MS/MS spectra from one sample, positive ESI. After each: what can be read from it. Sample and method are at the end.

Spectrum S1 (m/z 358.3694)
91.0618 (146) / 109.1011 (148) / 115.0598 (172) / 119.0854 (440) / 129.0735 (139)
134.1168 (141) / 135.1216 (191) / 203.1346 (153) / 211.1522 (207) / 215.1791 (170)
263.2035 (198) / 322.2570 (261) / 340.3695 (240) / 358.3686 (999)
Ion formula probably C22H48NO2+. A better scan would help confirm this. tR 375 s.

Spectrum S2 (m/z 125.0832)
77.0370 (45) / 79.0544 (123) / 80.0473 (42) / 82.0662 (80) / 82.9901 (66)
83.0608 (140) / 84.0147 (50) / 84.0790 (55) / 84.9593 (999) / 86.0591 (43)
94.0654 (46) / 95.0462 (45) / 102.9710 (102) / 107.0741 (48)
Small ions: 83.0608 C4H7N2+, 79.0544 C6H7+. No formula scored well. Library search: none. tR 311 s.

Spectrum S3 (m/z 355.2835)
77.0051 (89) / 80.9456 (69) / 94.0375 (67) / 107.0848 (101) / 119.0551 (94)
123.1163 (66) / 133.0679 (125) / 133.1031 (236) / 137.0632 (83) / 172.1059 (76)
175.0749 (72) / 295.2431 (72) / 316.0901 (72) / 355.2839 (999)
Ion formula probably C21H39O4+. tR 402 s.

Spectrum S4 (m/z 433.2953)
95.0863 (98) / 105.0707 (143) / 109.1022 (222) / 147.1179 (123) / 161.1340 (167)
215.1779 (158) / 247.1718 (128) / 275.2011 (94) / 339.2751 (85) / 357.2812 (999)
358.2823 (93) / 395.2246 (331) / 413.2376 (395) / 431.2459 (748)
Ion formula probably C26H41O5+. tR 358 s.

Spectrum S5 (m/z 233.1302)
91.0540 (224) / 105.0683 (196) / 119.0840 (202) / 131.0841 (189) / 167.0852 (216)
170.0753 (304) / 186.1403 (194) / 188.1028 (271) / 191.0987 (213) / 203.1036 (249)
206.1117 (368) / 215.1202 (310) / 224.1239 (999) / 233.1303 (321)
Precursor loses H2O to 215.1202. Small ions: 91.0540 C7H7+. No formula scored well. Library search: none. tR 294 s.

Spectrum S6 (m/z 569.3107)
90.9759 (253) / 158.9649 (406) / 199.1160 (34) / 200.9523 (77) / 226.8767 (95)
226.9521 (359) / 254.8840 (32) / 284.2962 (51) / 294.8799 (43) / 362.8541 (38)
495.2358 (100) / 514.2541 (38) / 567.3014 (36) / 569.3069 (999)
Ion formula probably C31H46NaO8+. A better scan would help confirm this. tR 411 s.

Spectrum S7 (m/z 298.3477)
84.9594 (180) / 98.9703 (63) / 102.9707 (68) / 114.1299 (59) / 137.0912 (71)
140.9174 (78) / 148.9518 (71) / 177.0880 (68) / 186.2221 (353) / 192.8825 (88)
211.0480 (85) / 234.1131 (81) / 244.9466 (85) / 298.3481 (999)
Ion formula probably C20H44N+. tR 348 s.

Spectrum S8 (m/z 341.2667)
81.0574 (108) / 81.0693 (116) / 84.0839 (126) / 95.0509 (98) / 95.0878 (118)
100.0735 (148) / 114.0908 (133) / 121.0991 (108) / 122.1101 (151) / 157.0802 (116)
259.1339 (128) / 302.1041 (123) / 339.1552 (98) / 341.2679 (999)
Ion formula probably C20H37O4+. A better scan would help confirm this. tR 400 s.

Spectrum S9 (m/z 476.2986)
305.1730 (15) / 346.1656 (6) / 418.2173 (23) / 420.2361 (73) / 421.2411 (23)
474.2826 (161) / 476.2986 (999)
Ion formula probably C25H43NNaO6+. A better scan would help confirm this. tR 409 s.

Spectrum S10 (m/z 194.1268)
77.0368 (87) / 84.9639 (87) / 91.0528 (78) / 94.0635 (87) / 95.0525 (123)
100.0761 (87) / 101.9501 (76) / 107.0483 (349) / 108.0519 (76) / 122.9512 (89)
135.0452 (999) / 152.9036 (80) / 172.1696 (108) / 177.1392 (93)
Small ions: 100.0761 C5H10NO+. No formula scored well. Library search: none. tR 301 s.

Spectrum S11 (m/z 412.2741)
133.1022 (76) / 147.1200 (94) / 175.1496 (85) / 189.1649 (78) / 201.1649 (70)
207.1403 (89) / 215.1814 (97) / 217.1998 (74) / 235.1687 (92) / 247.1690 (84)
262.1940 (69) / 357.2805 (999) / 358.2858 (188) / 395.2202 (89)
Small ions: 133.1022 C10H13+. No formula scored well. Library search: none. tR 357 s.

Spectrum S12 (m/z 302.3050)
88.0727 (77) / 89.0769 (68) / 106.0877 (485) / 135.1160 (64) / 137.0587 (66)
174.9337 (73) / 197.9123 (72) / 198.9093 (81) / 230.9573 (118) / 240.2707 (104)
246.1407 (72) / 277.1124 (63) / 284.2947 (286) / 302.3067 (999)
C18H40NO2+; most likely C18H39NO2 as [M+H]+. No structure assigned. tR 305 s.

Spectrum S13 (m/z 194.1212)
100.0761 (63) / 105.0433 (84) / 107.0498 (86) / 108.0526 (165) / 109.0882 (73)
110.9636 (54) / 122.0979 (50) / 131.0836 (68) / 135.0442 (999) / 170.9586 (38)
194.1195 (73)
No formula scored well. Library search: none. tR 339 s.

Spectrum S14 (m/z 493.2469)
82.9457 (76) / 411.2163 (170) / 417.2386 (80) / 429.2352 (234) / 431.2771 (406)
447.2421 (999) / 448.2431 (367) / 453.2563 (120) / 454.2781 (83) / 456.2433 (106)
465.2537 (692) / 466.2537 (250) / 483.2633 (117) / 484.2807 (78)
Ion formula probably C27H33N4O5+. A better scan would help confirm this. tR 295 s.

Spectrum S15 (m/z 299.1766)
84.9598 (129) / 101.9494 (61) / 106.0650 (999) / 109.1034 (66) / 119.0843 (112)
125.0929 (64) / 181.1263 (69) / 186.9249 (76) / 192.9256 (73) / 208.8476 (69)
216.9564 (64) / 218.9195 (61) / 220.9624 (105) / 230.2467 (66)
Ion formula probably C18H23N2O2+. A better scan would help confirm this. Estimated probability 0.78. tR 325 s.
Fragment ions: 106.0650: C7H8N+ (C11H15NO2 lost)

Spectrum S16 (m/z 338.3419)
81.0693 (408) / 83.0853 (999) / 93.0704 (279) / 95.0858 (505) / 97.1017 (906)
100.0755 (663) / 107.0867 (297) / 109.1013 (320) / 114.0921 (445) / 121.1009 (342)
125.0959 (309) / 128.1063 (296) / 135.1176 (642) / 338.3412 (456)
C22H44NO+; most likely C22H43NO as [M+H]+. No structure assigned. Likely class: Fatty Acyls. Estimated probability 0.96. tR 387 s.
Fragment ions: 81.0693: C6H9+; 83.0853: C6H11+; 93.0704: C7H9+; 95.0858: C7H11+; 97.1017: C7H13+; 100.0755: C5H10NO+; 107.0867: C8H11+; 109.1013: C8H13+; 114.0921: C6H12NO+; 121.1009: C9H13+; 125.0959: C8H13O+; 128.1063: C7H14NO+; 135.1176: C10H15+; 338.3412: C22H44NO+ precursor

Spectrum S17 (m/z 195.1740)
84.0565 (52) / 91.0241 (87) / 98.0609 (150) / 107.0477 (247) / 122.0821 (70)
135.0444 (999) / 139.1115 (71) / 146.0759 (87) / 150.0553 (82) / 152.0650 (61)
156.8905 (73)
Composition C13H23O+; not identified further. A better scan would help confirm this. Some main peaks are unassigned, so the spectrum may be mixed. tR 370 s.

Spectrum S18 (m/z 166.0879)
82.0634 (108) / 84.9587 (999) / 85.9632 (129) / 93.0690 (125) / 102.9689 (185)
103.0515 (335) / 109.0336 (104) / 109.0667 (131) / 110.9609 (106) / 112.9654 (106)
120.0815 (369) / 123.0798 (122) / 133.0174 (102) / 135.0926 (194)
Precursor loses CH2O2 to 120.0815. Small ions: 120.0815 C8H10N+. No formula scored well. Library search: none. tR 306 s.

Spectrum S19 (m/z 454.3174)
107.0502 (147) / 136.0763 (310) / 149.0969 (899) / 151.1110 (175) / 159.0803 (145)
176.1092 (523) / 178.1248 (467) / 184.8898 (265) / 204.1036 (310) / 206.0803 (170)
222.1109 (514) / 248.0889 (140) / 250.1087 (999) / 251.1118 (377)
Ion formula probably C25H44NO6+. This ion alone may not settle the call. Some main peaks are unassigned, so the spectrum may be mixed. tR 409 s.

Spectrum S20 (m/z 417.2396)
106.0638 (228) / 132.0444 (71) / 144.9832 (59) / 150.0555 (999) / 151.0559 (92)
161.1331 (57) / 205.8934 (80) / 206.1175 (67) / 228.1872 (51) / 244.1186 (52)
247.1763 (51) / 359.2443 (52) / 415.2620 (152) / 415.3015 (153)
Ion formula probably C23H33N2O5+. A better scan would help confirm this. Estimated probability 0.78. tR 394 s.
Fragment ions: 132.0444: C8H6NO+; 150.0555: C8H8NO2+; 161.1331: C12H17+; 206.1175: C12H16NO2+; 244.1186: C11H18NO5+ (C12H15N lost)

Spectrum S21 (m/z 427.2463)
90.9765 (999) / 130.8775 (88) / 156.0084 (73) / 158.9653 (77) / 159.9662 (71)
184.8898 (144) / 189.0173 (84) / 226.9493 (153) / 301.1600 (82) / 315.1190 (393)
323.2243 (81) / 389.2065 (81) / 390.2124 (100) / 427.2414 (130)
Ion formula probably C24H36NaO5+. A better scan would help confirm this. Some main peaks are unassigned, so the spectrum may be mixed. tR 412 s.

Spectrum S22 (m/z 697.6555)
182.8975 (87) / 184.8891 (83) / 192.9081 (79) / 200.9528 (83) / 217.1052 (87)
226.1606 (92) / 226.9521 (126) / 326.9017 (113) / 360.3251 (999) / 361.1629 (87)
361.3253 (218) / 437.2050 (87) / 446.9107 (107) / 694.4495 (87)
Composition C44H86N2NaO2+; not identified further. A better scan would help confirm this. Estimated probability 0.91. tR 388 s.

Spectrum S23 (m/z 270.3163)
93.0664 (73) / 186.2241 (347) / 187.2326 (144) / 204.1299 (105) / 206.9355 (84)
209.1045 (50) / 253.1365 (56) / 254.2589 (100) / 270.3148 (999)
Ion formula probably C18H40N+. tR 370 s.

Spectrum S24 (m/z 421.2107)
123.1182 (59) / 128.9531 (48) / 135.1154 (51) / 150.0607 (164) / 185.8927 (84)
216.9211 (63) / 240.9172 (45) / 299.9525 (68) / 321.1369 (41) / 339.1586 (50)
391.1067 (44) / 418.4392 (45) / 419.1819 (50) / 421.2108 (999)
Ion formula probably C23H30N2NaO4+. A better scan would help confirm this. tR 394 s.

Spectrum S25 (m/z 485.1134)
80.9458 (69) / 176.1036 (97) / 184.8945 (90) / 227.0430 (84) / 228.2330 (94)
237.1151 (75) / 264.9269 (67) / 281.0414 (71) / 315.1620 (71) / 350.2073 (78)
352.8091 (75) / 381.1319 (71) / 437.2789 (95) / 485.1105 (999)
Ion formula probably C23H21F3N2NaO3S+. This ion alone may not settle the call. tR 409 s.

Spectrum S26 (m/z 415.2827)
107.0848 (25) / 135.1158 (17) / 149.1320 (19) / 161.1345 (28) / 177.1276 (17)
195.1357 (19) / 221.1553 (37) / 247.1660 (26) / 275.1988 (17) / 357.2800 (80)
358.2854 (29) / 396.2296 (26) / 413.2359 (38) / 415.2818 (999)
C24H40NaO4+; most likely C24H40O4 as [M+Na]+. No structure assigned. Likely class: Steroids and steroid derivatives. Estimated probability 0.75. tR 352 s.
Possible structures for C24H40O4 [M+Na]+ (probability): Deoxycholic acid, CC(CCC(=O)O)C1CCC2C3CCC4CC(O)CCC4(C)C3CC(O)C12C: 0.08; ChenoDeoxyCholic acid, CC(CCC(=O)O)C1CCC2C3C(O)CC4CC(O)CCC4(C)C3CCC12C: 0.05; 1beta,3alpha-Dihydroxy-5beta-cholan-24-oic Acid, CC(CCC(=O)O)C1CCC2C3CCC4CC(O)CC(O)C4(C)C3CCC12C: 0.04; CC(CCC(=O)O)C1CC(O)C2C3CCC4CC(O)CCC4(C)C3CCC12C: 0.04; Hyodeoxycholic acid, CC(CCC(=O)O)C1CCC2C3CC(O)C4CC(O)CCC4(C)C3CCC12C: 0.03; other: 0.76
Fragment ions: 107.0848: C8H11+; 149.1320: C11H17+; 177.1276: C12H17O+; 195.1357: C10H20NaO2+; 247.1660: C14H24NaO2+ (C10H16O2 lost); 275.1988: C16H28NaO2+ (C8H12O2 lost); 357.2800: C24H37O2+ (H3NaO2 lost); 415.2818: C24H40NaO4+ precursor

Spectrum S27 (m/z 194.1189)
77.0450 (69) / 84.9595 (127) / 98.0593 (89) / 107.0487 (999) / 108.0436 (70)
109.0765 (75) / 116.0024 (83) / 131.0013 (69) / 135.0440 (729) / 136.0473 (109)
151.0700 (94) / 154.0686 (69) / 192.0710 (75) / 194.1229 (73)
Composition C11H16NO2+; not identified further. A better scan would help confirm this. Estimated probability 0.95. tR 314 s.
Fragment ions: 98.0593: C5H8NO+ (C6H8O lost); 107.0487: C7H7O+ (C4H9NO lost); 108.0436: C6H6NO+ (C5H10O lost); 135.0440: C8H7O2+ (C3H9N lost)

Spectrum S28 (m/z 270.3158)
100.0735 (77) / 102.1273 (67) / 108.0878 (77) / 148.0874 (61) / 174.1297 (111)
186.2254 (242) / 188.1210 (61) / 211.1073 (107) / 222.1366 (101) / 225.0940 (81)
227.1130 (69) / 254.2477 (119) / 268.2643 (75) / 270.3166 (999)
Composition C18H40N+; not identified further. tR 405 s.

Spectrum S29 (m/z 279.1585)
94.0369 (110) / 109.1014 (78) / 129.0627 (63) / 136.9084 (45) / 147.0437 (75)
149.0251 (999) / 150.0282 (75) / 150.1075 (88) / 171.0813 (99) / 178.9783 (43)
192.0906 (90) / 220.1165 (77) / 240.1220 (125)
C16H23O4+; most likely C16H22O4 as [M+H]+. No structure assigned. Some main peaks are unassigned, so the spectrum may be mixed. tR 390 s.

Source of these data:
Source: Cutibacterium acnes
Instrument: maXis
Preparation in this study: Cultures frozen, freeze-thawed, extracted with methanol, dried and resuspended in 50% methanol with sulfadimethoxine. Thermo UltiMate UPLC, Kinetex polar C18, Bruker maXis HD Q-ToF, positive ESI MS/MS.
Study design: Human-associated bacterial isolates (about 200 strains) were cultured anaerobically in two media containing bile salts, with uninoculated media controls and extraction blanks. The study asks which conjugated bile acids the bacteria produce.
Strain: Propionibacterium acnes HL005PA3
Extract: methanol
Method: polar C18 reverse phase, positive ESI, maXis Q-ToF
Time: 72 h anaerobic incubation
Material: bacterial culture
Medium: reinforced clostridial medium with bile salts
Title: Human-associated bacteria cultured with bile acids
